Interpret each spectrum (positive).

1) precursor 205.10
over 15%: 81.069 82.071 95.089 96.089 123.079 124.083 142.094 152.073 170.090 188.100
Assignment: Reads as inorganic or metal-containing ion. A better scan would help confirm this. Estimated probability 0.78. The spectrum may be mixed. tR 5.6 min.

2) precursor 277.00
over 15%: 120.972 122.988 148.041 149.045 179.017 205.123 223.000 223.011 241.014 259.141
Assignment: Reads as inorganic or metal-containing ion. A better scan would help confirm this. Estimated probability 0.78. tR 5.6 min.

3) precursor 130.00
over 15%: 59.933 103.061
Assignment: Reads as inorganic or metal-containing ion. A better scan would help confirm this. Estimated probability 0.78. tR 5.6 min.

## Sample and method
Sample origin: Mus musculus
MS platform: ABI Sciex 5600 TripleTOF
Study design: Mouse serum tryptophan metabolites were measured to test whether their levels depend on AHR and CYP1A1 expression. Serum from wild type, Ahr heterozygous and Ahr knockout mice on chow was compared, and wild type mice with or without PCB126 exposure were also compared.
Sample: material: serum; genotype: wild type; treatment: none (chow diet); chromatography: Reversed phase; ACQUITY UPLC BEH C18 (100 x 2.1mm,1.7um)
Dataset: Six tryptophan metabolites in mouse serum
